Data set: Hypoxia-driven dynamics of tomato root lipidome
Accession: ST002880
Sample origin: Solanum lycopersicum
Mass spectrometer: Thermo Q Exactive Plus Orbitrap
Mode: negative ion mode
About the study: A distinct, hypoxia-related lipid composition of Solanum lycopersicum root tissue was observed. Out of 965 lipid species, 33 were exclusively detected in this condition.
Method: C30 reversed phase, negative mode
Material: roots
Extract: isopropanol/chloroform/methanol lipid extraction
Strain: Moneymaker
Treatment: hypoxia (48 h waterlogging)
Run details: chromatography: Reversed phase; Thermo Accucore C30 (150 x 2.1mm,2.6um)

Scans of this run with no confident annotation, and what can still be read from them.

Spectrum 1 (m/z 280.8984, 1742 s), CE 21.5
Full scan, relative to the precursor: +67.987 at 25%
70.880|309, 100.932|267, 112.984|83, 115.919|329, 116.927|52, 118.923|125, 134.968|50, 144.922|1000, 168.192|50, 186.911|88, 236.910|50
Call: Likely inorganic or metal-containing ion.

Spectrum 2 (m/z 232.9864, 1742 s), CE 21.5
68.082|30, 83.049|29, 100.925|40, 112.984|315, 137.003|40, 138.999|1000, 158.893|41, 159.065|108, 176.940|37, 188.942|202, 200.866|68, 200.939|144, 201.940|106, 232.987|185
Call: Likely inorganic or metal-containing ion. The spectrum may be mixed.

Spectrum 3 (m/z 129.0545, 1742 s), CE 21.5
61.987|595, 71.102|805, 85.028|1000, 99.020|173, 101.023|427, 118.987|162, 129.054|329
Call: Precursor loses C2H4 to 101.023. Formula: undetermined. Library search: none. The spectrum may be mixed.

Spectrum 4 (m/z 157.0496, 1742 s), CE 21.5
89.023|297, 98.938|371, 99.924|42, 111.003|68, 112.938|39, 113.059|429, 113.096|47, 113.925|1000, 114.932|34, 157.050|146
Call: Likely inorganic or metal-containing ion. This scan alone may not settle the call. The spectrum may be mixed.

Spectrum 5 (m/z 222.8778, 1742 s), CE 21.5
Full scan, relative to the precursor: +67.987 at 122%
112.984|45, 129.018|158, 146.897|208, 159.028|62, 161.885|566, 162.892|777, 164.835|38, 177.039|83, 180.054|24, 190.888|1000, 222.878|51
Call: Likely inorganic or metal-containing ion.

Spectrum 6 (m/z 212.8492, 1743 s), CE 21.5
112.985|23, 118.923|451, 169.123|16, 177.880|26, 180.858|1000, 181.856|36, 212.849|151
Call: Likely inorganic or metal-containing ion. The spectrum may be mixed.

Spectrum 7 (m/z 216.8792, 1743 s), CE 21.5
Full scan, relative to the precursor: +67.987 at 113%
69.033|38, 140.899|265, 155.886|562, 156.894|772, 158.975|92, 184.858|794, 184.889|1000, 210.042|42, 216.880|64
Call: Likely inorganic or metal-containing ion.

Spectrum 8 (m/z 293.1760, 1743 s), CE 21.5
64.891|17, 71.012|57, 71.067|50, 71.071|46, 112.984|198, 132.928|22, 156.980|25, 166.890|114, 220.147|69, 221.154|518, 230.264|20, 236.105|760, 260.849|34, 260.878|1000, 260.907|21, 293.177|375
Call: C17H25O4-; most likely C17H26O4 as [M-H]-. No structure assigned. The spectrum may be mixed.

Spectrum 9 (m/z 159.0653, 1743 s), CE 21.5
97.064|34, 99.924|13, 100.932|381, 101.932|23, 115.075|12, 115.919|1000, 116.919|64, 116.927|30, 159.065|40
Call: Likely inorganic or metal-containing ion. The spectrum may be mixed.

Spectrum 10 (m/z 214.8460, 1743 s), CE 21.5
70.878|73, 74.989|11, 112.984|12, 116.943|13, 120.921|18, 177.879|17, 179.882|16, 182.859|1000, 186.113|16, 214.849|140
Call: Likely inorganic or metal-containing ion. This scan alone may not settle the call. The spectrum may be mixed.

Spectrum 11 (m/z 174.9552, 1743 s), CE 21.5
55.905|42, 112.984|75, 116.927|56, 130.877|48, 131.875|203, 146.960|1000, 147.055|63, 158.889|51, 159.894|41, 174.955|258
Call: Likely inorganic or metal-containing ion.

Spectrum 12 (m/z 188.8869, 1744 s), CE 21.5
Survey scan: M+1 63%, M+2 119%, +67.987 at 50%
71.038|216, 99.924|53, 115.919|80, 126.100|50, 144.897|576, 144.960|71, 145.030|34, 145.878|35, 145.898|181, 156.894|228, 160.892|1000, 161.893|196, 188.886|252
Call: Likely inorganic or metal-containing ion.

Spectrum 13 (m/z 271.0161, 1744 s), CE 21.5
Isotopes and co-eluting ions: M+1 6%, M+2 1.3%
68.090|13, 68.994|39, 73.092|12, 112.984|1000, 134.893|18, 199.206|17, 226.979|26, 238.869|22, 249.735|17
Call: Likely inorganic or metal-containing ion.

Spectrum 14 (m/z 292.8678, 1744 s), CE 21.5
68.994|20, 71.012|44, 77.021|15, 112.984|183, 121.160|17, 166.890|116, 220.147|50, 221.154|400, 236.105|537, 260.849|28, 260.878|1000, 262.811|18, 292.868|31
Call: Likely inorganic or metal-containing ion. The spectrum may be mixed.

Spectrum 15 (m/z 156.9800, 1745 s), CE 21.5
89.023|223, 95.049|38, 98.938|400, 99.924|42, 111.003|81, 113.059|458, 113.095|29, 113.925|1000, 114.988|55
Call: Likely inorganic or metal-containing ion. The spectrum may be mixed.

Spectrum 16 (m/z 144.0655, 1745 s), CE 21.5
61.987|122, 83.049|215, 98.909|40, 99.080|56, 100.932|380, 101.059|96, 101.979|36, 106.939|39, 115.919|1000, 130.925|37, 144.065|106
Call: Likely inorganic or metal-containing ion.
